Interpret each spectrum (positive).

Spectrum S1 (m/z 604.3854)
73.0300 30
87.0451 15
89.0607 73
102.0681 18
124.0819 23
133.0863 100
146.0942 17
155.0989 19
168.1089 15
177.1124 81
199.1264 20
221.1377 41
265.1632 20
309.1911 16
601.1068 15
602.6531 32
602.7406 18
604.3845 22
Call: By mass alone: 133.0863 C6H13O3+, 89.0607 C4H9O2+, 87.0451 C4H7O2+. Commonly read as 133.0863 (polyethylene glycol unit), 89.0607 (polyethylene glycol unit), though other structures fit. RT = 18 s

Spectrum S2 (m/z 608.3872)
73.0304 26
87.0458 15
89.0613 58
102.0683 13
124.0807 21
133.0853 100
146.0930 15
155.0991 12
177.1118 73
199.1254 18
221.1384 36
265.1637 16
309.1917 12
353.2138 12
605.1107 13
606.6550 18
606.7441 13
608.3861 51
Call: Likely HO-PEG13-OH, OCCOCCOCCOCCOCCOCCOCCOCCOCCOCCOCCOCCOCCO (C26H54O14, [M+NH4]+). Likely class: Organooxygen compounds. (p = 0.81). RT = 18 s.
Peaks:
- 133.0853 C6H13O3+
- 177.1118 C8H17O4+
- 221.1384 C10H21O5+
- 265.1637 C12H25O6+
- 309.1917 C14H29O7+
- 608.3861 precursor
Possible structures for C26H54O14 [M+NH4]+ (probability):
- HO-PEG13-OH, OCCOCCOCCOCCOCCOCCOCCOCCOCCOCCOCCOCCOCCO 0.81
- none of these 0.19

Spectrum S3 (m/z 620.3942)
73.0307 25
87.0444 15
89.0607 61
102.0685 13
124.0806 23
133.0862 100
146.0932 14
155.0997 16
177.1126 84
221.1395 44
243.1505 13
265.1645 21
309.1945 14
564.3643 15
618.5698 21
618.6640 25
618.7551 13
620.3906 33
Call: By mass alone: 133.0862 C6H13O3+, 89.0607 C4H9O2+, 87.0444 C4H7O2+. Commonly read as 133.0862 (polyethylene glycol unit), 89.0607 (polyethylene glycol unit), though other structures fit. RT = 18 s

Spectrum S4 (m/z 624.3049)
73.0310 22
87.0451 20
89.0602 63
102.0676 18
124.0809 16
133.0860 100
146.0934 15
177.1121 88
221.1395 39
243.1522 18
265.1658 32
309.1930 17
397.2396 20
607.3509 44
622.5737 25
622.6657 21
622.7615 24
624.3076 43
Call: By mass alone: 89.0602 C4H9O2+, 87.0451 C4H7O2+. Commonly read as 89.0602 (polyethylene glycol unit), though other structures fit. RT = 18 s

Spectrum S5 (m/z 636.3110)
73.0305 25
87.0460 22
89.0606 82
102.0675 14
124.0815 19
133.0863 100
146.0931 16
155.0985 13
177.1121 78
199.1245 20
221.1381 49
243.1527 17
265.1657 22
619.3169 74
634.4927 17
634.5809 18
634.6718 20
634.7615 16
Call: By mass alone: 133.0863 C6H13O3+, 89.0606 C4H9O2+. Commonly read as 133.0863 (polyethylene glycol unit), 89.0606 (polyethylene glycol unit), though other structures fit. RT = 19 s

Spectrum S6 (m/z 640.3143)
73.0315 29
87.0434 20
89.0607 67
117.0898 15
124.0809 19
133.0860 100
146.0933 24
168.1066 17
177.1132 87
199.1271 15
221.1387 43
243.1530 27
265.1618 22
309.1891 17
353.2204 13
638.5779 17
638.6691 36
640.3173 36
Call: By mass alone: 89.0607 C4H9O2+, 87.0434 C4H7O2+. Commonly read as 89.0607 (polyethylene glycol unit), though other structures fit. RT = 19 s

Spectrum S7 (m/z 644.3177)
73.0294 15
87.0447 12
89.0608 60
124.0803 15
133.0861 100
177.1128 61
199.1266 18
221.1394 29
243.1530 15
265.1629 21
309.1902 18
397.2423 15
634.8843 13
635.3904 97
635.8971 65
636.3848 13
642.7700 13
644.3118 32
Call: By mass alone: 87.0447 C4H7O2+, 73.0294 C3H5O2+. RT = 19 s

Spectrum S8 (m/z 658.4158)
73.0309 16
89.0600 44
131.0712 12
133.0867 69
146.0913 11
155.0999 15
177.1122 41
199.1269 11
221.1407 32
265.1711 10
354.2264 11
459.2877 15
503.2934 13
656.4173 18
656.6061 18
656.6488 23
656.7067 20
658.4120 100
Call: By mass alone: 133.0867 C6H13O3+, 131.0712 C6H11O3+, 89.0600 C4H9O2+. Commonly read as 133.0867 (polyethylene glycol unit), 89.0600 (polyethylene glycol unit), though other structures fit. RT = 19 s

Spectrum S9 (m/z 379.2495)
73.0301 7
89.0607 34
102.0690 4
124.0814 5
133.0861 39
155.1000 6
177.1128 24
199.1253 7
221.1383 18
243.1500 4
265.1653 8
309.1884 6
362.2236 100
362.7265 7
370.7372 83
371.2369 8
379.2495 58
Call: Losses from the precursor: NH3 to 362.2236. By mass alone: 89.0607 C4H9O2+. Commonly read as 89.0607 (polyethylene glycol unit), though other structures fit. RT = 20 s

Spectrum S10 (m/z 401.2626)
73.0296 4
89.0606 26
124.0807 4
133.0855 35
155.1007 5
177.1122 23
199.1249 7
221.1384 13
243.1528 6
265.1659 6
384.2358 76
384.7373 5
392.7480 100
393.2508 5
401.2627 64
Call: Losses from the precursor: NH3 to 384.2358. By mass alone: 89.0606 C4H9O2+. Commonly read as 89.0606 (polyethylene glycol unit), though other structures fit. RT = 20 s

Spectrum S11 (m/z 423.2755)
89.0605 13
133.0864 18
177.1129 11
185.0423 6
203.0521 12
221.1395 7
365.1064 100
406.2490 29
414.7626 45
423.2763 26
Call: Losses from the precursor: NH3 to 406.2490. By mass alone: 133.0864 C6H13O3+, 89.0605 C4H9O2+. Commonly read as 133.0864 (polyethylene glycol unit), though other structures fit. RT = 20 s

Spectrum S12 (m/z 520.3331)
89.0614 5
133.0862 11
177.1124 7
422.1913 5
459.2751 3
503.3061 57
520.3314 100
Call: Losses from the precursor: NH3 to 503.3061. By mass alone: 133.0862 C6H13O3+. Commonly read as 133.0862 (polyethylene glycol unit), though other structures fit. RT = 21 s

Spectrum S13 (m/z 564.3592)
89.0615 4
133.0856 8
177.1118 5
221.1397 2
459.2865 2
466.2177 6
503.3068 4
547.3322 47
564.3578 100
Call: Likely dodecaethylene glycol, OCCOCCOCCOCCOCCOCCOCCOCCOCCOCCOCCOCCO (C24H50O13, [M+NH4]+). Likely class: Organooxygen compounds. (p = 0.79). RT = 22 s.
Peaks:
- 133.0856 C6H13O3+
- 177.1118 C8H17O4+
- 221.1397 C10H21O5+
- 503.3068 C22H47O12+ (loss of C2H7NO)
- 547.3322 C24H51O13+ (loss of NH3)
- 564.3578 precursor
Possible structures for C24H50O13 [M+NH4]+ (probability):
- dodecaethylene glycol, OCCOCCOCCOCCOCCOCCOCCOCCOCCOCCOCCOCCO 0.79
- none of these 0.21

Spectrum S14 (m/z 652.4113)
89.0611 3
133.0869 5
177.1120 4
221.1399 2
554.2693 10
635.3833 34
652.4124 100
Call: [M+NH4]+ of C28H58O15; best candidate, uncertain: HO-PEG14-OH, OCCOCCOCCOCCOCCOCCOCCOCCOCCOCCOCCOCCOCCOCCO. Likely class: Organooxygen compounds. (p = 0.62). RT = 22 s.
Peaks:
- 133.0869 C6H13O3+
- 177.1120 C8H17O4+
- 635.3833 C28H59O15+ (loss of NH3)
- 652.4124 precursor
Possible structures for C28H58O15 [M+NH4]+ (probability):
- HO-PEG14-OH, OCCOCCOCCOCCOCCOCCOCCOCCOCCOCCOCCOCCOCCOCCO 0.62
- none of these 0.38

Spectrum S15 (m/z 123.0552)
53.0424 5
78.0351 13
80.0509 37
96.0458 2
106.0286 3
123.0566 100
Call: Best ion formula, uncertain: C6H7N2O+. This spectrum alone may not be enough to confirm it. RT = 25 s

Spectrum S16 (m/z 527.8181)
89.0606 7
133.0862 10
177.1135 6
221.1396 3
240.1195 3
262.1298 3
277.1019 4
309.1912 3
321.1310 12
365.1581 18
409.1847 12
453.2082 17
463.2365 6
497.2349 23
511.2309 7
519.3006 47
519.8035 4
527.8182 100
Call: By mass alone: 133.0862 C6H13O3+, 89.0606 C4H9O2+. Commonly read as 133.0862 (polyethylene glycol unit), though other structures fit. RT = 26 s

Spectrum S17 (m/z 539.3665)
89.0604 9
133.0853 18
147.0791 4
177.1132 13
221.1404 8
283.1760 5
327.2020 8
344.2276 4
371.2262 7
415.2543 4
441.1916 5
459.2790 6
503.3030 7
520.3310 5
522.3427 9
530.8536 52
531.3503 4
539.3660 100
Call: Losses from the precursor: NH3 to 522.3427. By mass alone: 89.0604 C4H9O2+. Commonly read as 89.0604 (polyethylene glycol unit), though other structures fit. RT = 26 s

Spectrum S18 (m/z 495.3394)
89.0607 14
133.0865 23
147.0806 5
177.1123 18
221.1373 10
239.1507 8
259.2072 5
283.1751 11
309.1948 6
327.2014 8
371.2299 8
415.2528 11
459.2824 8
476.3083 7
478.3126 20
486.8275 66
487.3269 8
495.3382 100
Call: Losses from the precursor: NH3 to 478.3126. By mass alone: 133.0865 C6H13O3+, 89.0607 C4H9O2+. Commonly read as 133.0865 (polyethylene glycol unit), 89.0607 (polyethylene glycol unit), though other structures fit. RT = 28 s

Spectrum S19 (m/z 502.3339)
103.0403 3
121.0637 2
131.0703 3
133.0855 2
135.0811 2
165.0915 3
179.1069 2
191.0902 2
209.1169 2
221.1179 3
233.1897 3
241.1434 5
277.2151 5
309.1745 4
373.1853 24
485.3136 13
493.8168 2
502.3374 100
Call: [M+NH4]+ of C26H44O8; best candidate, uncertain: CC(C)(C)CC(C)(C)c1ccc(OCCOCCOCCOCCOCCOCC(=O)O)cc1. (p = 0.55). RT = 28 s.
Peaks:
- 131.0703 C6H11O3+
- 133.0855 C6H13O3+
- 135.0811 C9H11O+
- 165.0915 C10H13O2+
- 179.1069 C11H15O2+
- 209.1169 C12H17O3+
- 221.1179 C13H17O3+
- 233.1897 C16H25O+
- 241.1434 C13H21O4+
- 277.2151 C18H29O2+
- 373.1853 C18H29O8+
- 485.3136 C26H45O8+ (loss of NH3)
- 502.3374 precursor
Possible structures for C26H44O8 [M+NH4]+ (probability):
- CC(C)(C)CC(C)(C)c1ccc(OCCOCCOCCOCCOCCOCC(=O)O)cc1 0.55
- CCCCCCCCc1ccc(OCCOCCOCCOCCOCCOCC(=O)O)cc1 0.12
- CCCCCC(C)(C)c1ccc(OCCOCCOCCOCCOCCOCC(=O)O)cc1 0.03
- none of these 0.30

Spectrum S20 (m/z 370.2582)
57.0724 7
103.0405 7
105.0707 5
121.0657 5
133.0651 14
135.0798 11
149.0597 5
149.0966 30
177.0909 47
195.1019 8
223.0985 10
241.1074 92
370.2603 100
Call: C20H36NO5+; most likely C20H32O5 as [M+NH4]+. No structure assigned. (p = 0.85). RT = 31 s.
Peaks:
- 105.0707 C8H9+
- 121.0657 C8H9O+
- 133.0651 C9H9O+
- 135.0798 C9H11O+
- 149.0597 C9H9O2+
- 149.0966 C10H13O+
- 177.0909 C11H13O2+
- 195.1019 C11H15O3+
- 241.1074 C12H17O5+
- 370.2603 precursor
Possible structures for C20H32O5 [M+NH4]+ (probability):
- CC(C)(C)CC(C)(C)c1ccc(OCCOCCOCC(=O)O)cc1 (in silico) 0.13
- CCCCCC(C)(C)c1ccc(OCCOCCOCC(=O)O)cc1 0.10
- 2-[2-[2-(4-octylphenoxy)ethoxy]ethoxy]acetic acid, CCCCCCCCc1ccc(OCCOCCOCC(=O)O)cc1 0.03
- none of these 0.74

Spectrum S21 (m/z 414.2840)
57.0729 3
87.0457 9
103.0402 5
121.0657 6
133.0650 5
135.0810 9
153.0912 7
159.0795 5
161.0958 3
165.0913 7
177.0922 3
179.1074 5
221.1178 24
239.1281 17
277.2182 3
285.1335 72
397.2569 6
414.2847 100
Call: C22H40NO6+; most likely C22H36O6 as [M+NH4]+. No structure assigned. (p = 0.85). RT = 31 s.
Peaks:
- 121.0657 C8H9O+
- 133.0650 C9H9O+
- 135.0810 C9H11O+
- 153.0912 C9H13O2+
- 159.0795 C11H11O+
- 161.0958 C11H13O+
- 165.0913 C10H13O2+
- 179.1074 C11H15O2+
- 221.1178 C13H17O3+
- 239.1281 C13H19O4+
- 285.1335 C14H21O6+
- 397.2569 C22H37O6+ (loss of NH3)
- 414.2847 precursor
Possible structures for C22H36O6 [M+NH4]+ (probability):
- CC(C)(C)CC(C)(C)c1ccc(OCCOCCOCCOCC(=O)O)cc1 (in silico) 0.11
- 2-[2-[2-[2-(4-octylphenoxy)ethoxy]ethoxy]ethoxy]acetic acid, CCCCCCCCc1ccc(OCCOCCOCCOCC(=O)O)cc1 0.08
- CCCCCC(C)(C)c1ccc(OCCOCCOCCOCC(=O)O)cc1 0.05
- none of these 0.76

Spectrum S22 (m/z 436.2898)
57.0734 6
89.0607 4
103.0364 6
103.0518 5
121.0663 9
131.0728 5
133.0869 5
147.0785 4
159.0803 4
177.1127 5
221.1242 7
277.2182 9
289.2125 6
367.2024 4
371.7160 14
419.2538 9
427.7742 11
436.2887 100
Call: By mass alone: 133.0869 C6H13O3+, 89.0607 C4H9O2+. Commonly read as 133.0869 (polyethylene glycol unit), 89.0607 (polyethylene glycol unit), though other structures fit. RT = 31 s

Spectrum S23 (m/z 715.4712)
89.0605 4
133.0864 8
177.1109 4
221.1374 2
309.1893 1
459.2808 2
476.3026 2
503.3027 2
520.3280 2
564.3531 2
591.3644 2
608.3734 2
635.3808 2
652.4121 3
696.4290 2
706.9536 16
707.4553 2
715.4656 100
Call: By mass alone: 133.0864 C6H13O3+, 89.0605 C4H9O2+. Commonly read as 133.0864 (polyethylene glycol unit), 89.0605 (polyethylene glycol unit), though other structures fit. RT = 34 s

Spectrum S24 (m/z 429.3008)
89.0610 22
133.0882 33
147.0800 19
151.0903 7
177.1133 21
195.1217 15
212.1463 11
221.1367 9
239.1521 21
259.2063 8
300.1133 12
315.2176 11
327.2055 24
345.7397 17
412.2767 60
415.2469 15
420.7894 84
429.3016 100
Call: Losses from the precursor: NH3 to 412.2767. RT = 36 s

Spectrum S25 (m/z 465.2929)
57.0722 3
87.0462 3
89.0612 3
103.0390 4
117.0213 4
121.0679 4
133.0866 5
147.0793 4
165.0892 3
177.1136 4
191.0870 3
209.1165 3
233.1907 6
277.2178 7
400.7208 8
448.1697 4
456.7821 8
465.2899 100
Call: By mass alone: 133.0866 C6H13O3+, 103.0390 C4H7O3+. Commonly read as 133.0866 (polyethylene glycol unit), though other structures fit. RT = 36 s

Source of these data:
Source: Rattus norvegicus
This injection: strain: low capacity runner (LCR); material: isolated skeletal muscle mitochondria (gastrocnemius); method: positive mode; treatment: 10 minutes exercise
Data set: Metabolomics Workbench ST000671 - GNPS - LCR/HCR rat mitochondrial study
